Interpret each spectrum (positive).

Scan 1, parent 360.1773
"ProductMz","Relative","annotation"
"105.0327","23","C7H5O+"
"106.0066","10",""
"113.1013","11",""
"160.1067","10",""
"163.0741","100","C10H11O2+"
"164.0807","31",""
"165.0590","10",""
"179.1111","8",""
"201.1118","8","C10H17O4+"
"203.1446","11","C14H19O+"
"217.1132","6",""
"225.1062","8",""
"305.2183","12",""
"314.1660","8",""
"325.1680","6",""
"341.1807","12",""
"341.2163","10",""
"343.1833","11",""
-> [M+NH4]+ of C20H22O5; a weak lead is Di(propylene glycol) dibenzoate, CC(COCC(C)OC(=O)c1ccccc1)OC(=O)c1ccccc1 or something close to it. This scan alone may not settle the call. Confidence 0.60. Observed at 296 s.
Ranked candidates for C20H22O5 [M+NH4]+: Di(propylene glycol) dibenzoate, CC(COCC(C)OC(=O)c1ccccc1)OC(=O)c1ccccc1 (26%) | 2-(2-benzoyloxypropoxy)propyl benzoate, CC(COC(=O)c1ccccc1)OCC(C)OC(=O)c1ccccc1 (9%) | 2-(1-benzoyloxypropan-2-yloxy)propyl benzoate, CC(COC(=O)c1ccccc1)OC(C)COC(=O)c1ccccc1 (8%) | 3-(3-benzoyloxypropoxy)propyl benzoate, O=C(OCCCOCCCOC(=O)c1ccccc1)c1ccccc1 (6%) | none of these (51%)

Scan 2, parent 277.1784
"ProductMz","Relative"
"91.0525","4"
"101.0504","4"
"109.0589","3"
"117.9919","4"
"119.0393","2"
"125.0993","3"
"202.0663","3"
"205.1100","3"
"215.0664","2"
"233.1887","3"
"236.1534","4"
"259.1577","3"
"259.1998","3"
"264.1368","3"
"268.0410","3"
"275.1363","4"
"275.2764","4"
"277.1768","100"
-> Tentative composition C15H26NaO3+. This scan alone may not settle the call. Observed at 288 s.

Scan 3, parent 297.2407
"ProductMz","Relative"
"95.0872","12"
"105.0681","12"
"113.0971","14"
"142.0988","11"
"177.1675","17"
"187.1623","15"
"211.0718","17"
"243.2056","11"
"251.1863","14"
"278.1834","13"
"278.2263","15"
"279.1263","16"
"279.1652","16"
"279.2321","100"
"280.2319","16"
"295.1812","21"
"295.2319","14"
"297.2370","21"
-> Tentatively the lipid FA 18:2;O (C18H32O3, [M+H]+). Observed at 291 s.

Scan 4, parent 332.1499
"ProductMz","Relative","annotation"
"97.1037","8",""
"105.0320","11","C7H5O+"
"106.0352","7",""
"113.1030","6",""
"149.0593","100","C9H9O2+"
"150.0688","5",""
"163.1080","6",""
"165.0609","5",""
"169.0878","7","C9H13O3+"
"191.1610","5",""
"199.0527","6",""
"199.0926","5",""
"209.0493","6",""
"213.0305","7",""
"255.1413","7",""
"294.2133","5",""
"309.0372","7",""
"315.1187","10",""
-> Tentative composition C18H22NO5+. Confidence 0.54. Observed at 273 s.

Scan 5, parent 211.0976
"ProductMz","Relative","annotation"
"93.0709","5","C7H9+"
"95.0872","4","C7H11+"
"105.0270","16",""
"109.1082","6",""
"113.9663","4",""
"119.0545","8",""
"123.1145","5",""
"127.0740","4","C7H11O2+ (C4H4O2 lost)"
"135.0724","8",""
"149.0613","100","C9H9O2+ (C2H6O2 lost)"
"150.0650","14",""
"175.0243","5",""
"184.1740","4",""
"189.0302","4",""
"193.0864","5","C11H13O3+ (H2O lost)"
"195.1303","6",""
"211.0944","11","precursor"
-> Likely 2-(2-Hydroxyethoxy)ethyl benzoate, O=C(OCCOCCO)c1ccccc1 (C11H14O4, [M+H]+). Class: Benzene and substituted derivatives. This scan alone may not settle the call. Confidence 0.76. Observed at 299 s.
Ranked candidates for C11H14O4 [M+H]+: 2-(2-Hydroxyethoxy)ethyl benzoate, O=C(OCCOCCO)c1ccccc1 (76%) | none of these (24%)

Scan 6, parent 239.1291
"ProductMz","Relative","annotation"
"105.0358","15",""
"107.0477","5","C7H7O+"
"117.0983","4",""
"123.0832","7",""
"125.0947","5","C8H13O+"
"157.1118","3",""
"163.0766","100","C10H11O2+ (C3H8O2 lost)"
"164.0777","7",""
"175.0842","3",""
"175.9918","4",""
"179.1035","3",""
"179.1473","4",""
"189.1181","3",""
"195.1613","4",""
"205.1271","4",""
"223.1516","4",""
"223.1738","4",""
"239.1266","21","precursor"
-> Ion C13H19O4+, likely [M+H]+ of C13H18O4; structure open. Class: Benzene and substituted derivatives. This scan alone may not settle the call. Confidence 0.89. Observed at 272 s.
Ranked candidates for C13H18O4 [M+H]+: 1-(2-hydroxypropoxy)propan-2-yl benzoate, CC(O)COCC(C)OC(=O)c1ccccc1 (16%) | 1-(1-hydroxypropan-2-yloxy)propan-2-yl benzoate, CC(CO)OCC(C)OC(=O)c1ccccc1 (7%) | 2-(2-hydroxypropoxy)propyl benzoate, CC(O)COC(C)COC(=O)c1ccccc1 (7%) | 3-(3-hydroxypropoxy)propyl benzoate, O=C(OCCCOCCCO)c1ccccc1 (5%) | 2-(1-hydroxypropan-2-yloxy)propyl benzoate, CC(CO)OC(C)COC(=O)c1ccccc1 (4%) | none of these (61%)

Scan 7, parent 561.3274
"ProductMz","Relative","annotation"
"125.0930","22",""
"175.0940","33",""
"189.1080","26",""
"213.1187","25",""
"227.1269","91","C12H19O4+"
"231.1230","21","C11H19O5+"
"245.1402","58","C12H21O5+"
"355.2161","75",""
"369.2203","35",""
"373.2172","61",""
"374.2341","27",""
"387.2386","94","C20H35O7+"
"401.2210","50","C20H33O8+"
"525.2755","33",""
"525.3112","53","C28H45O9+ (2 H2O lost)"
"543.3145","100","C28H47O10+ (H2O lost)"
"544.3235","77",""
"559.2599","24",""
-> Tentative composition C28H49O11+. Observed at 297 s.

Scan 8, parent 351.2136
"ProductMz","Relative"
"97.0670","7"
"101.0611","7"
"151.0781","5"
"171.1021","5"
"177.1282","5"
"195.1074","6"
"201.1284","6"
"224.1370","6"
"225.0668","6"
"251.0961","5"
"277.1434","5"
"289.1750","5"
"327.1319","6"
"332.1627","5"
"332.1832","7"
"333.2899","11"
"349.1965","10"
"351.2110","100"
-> Fragments with one fitting formula: 101.0611 C5H9O2+. Formula: undetermined. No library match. Observed at 268 s.

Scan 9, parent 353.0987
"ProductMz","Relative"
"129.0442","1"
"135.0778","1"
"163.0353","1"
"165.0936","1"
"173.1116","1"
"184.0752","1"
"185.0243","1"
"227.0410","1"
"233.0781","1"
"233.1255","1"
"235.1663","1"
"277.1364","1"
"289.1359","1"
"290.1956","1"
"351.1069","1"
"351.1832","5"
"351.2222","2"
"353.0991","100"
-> Composition C18H18NaO6+; not identified further. Another ion of the same compound would help confirm this. Observed at 282 s.

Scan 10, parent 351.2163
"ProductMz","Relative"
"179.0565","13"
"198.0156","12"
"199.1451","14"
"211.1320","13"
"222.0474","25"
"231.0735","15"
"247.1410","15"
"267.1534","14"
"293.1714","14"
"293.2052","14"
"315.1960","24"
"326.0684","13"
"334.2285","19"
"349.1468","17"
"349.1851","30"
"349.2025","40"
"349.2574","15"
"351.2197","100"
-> Tentative composition C20H31O5+. This scan alone may not settle the call. Observed at 300 s.

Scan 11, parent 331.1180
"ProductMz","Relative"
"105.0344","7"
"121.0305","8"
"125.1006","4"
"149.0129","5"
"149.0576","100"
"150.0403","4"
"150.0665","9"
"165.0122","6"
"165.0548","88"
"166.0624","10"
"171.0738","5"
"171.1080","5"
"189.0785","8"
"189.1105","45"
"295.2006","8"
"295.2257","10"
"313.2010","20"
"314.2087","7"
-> Composition C18H19O6+; not identified further. This scan alone may not settle the call. Observed at 282 s.

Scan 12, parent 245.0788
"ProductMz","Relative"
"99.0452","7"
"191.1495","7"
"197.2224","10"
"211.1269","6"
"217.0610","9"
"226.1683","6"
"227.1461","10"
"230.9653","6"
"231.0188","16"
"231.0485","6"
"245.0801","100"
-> Composition C12H14NaO4+; not identified further. Another ion of the same compound would help confirm this. Observed at 282 s.

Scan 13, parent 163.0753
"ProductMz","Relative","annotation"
"105.0285","17",""
"105.0475","3",""
"121.0267","7","C7H5O2+ (C3H6 lost)"
"121.0646","13","C8H9O+ (C2H2O lost)"
"163.0748","100","precursor"
-> Tentative composition C10H11O2+. Confidence 0.64. Observed at 282 s.
Ranked candidates for C10H10O2 [M+H]+: 3-ethynyl-3-prop-2-ynylpentane-2,4-dione, C#CCC(C#C)(C(C)=O)C(C)=O (10%) | 1,4-Diacetylbenzene, CC(=O)c1ccc(C(C)=O)cc1 (5%) | 8-methyl-3,4-dihydrochromen-2-one, Cc1cccc2c1OC(=O)CC2 (4%) | none of these (81%)

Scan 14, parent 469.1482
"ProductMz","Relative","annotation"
"95.0867","8","C7H11+"
"109.0268","10",""
"139.0722","13","C6H12NaO2+"
"173.1258","9",""
"195.1213","8","C8H19O5+"
"233.0522","32",""
"233.0801","47",""
"244.1720","8",""
"261.1104","100",""
"262.1175","21",""
"279.1211","10",""
"293.0333","8",""
"295.1476","9",""
"311.1839","8",""
"313.0983","9",""
"355.2823","8",""
"435.2472","8",""
"467.2270","15",""
-> Tentative composition C23H26NaO9+. Another ion of the same compound would help confirm this. Confidence 0.58. Observed at 278 s.

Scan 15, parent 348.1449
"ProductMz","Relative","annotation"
"95.0872","14","C7H11+"
"105.0312","14",""
"106.0388","14",""
"149.0585","61","C9H9O2+"
"150.0665","12",""
"163.0741","16","C10H11O2+"
"165.0586","100",""
"189.1140","11","C9H17O4+"
"213.0795","10",""
"217.0877","13","C13H13O3+"
"239.0368","14",""
"247.0818","11",""
"271.0888","12",""
"275.2213","12",""
"277.2093","11",""
"289.0755","14",""
"293.1975","12",""
"346.1361","11",""
-> Tentative composition C18H22NO6+. Another ion of the same compound would help confirm this. Confidence 0.53. Observed at 277 s.

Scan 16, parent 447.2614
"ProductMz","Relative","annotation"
"105.0320","13","C7H5O+"
"139.0978","12",""
"149.0229","55","C8H5O3+"
"149.0593","100","C9H9O2+"
"150.0675","16",""
"193.0881","44","C11H13O3+"
"227.1227","31",""
"237.0821","30",""
"241.1402","41",""
"242.1500","15",""
"245.1358","30","C12H21O5+"
"259.1562","30","C13H23O5+"
"341.1077","31",""
"411.2493","21",""
"412.2415","19",""
"429.2511","95","C22H37O8+ (H2O lost)"
"430.2560","24",""
"445.2337","19",""
-> Tentative composition C22H39O9+. Observed at 275 s.

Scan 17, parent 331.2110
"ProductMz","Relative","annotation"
"97.1023","7","C7H13+"
"125.0974","5","C8H13O+"
"143.1117","9",""
"149.0194","5",""
"149.0599","100","C9H9O2+"
"150.0631","13",""
"157.1265","5",""
"165.0550","37","C9H9O3+"
"166.0571","7",""
"171.1009","11","C9H15O3+"
"189.1131","98","C9H17O4+"
"190.0992","6",""
"279.2022","6",""
"295.1975","5",""
"297.1961","6",""
"313.2007","36","C17H29O5+ (H2O lost)"
"314.2046","4",""
"315.2221","5",""
-> Ion C17H31O6+, likely [M+H]+ of C17H30O6; structure open. This scan alone may not settle the call. Confidence 0.91. Observed at 283 s.

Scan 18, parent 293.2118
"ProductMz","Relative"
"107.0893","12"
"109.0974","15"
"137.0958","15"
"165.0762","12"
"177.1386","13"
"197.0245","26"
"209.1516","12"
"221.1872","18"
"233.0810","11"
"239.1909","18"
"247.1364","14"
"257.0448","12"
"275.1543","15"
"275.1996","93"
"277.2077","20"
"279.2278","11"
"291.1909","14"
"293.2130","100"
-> Composition C18H29O3+; not identified further. This scan alone may not settle the call. Observed at 293 s.

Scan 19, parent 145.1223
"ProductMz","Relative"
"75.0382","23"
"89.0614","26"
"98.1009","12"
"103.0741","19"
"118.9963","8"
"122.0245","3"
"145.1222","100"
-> Ion C8H17O2+, likely [M+H]+ of C8H16O2; structure open. Observed at 277 s.

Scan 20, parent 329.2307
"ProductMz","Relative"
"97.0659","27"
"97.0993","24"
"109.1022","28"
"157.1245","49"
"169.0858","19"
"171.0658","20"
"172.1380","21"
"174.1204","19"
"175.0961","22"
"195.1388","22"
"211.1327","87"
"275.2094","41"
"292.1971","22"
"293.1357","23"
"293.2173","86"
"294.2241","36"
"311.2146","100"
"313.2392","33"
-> Tentative composition C18H33O5+. This scan alone may not settle the call. Some main peaks are unassigned, so the spectrum may be mixed. Observed at 268 s.

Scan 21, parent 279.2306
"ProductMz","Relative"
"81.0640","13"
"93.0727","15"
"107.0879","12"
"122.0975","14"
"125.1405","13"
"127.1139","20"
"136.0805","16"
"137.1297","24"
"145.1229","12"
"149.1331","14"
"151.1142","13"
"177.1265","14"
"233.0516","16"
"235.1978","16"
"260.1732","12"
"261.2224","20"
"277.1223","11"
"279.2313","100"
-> Tentative composition C18H31O2+. Observed at 294 s.

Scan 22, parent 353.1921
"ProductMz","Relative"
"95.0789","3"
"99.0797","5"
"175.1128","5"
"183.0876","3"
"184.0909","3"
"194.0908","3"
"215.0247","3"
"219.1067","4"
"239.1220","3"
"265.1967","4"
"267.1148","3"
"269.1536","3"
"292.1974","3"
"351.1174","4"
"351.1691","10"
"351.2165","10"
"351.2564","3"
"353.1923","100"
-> Tentative composition C17H30NaO6+. Another ion of the same compound would help confirm this. Observed at 283 s.

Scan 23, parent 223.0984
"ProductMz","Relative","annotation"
"101.0319","7",""
"101.0439","7",""
"137.0119","7",""
"149.0164","23",""
"149.0275","28",""
"150.0255","4",""
"153.9861","6",""
"163.0788","4",""
"165.1365","8",""
"176.9940","8",""
"177.0537","100","C10H9O3+ (C2H6O lost)"
"178.0686","9",""
"220.0611","3",""
-> Tentatively Diethyl phthalate, CCOC(=O)c1ccccc1C(=O)OCC (C12H14O4, [M+H]+). This scan alone may not settle the call. Confidence 0.66. Observed at 281 s.
Ranked candidates for C12H14O4 [M+H]+: Diethyl phthalate, CCOC(=O)c1ccccc1C(=O)OCC (66%) | none of these (34%)

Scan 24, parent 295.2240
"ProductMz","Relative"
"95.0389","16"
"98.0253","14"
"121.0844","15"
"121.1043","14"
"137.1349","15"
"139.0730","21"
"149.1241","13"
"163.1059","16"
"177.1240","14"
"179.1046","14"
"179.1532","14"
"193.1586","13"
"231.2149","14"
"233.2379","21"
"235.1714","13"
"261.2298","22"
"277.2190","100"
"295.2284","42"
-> Composition C18H31O3+; not identified further. This scan alone may not settle the call. Some main peaks are unassigned, so the spectrum may be mixed. Observed at 300 s.

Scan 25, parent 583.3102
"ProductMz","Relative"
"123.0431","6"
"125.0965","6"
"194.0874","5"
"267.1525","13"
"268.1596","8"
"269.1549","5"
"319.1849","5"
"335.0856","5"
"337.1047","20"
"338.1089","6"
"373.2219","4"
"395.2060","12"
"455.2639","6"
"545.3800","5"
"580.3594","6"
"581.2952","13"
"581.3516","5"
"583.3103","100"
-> Tentative composition C28H48NaO11+. Another ion of the same compound would help confirm this. Observed at 298 s.

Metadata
Organism or sample type: Homo sapiens
MS platform: maXis
This injection: method: reverse phase C18, positive ESI, maXis II; material: skin swab; clinical group: deceased; treatment: decomposition of donor body outdoors; extract: 80% methanol
Title: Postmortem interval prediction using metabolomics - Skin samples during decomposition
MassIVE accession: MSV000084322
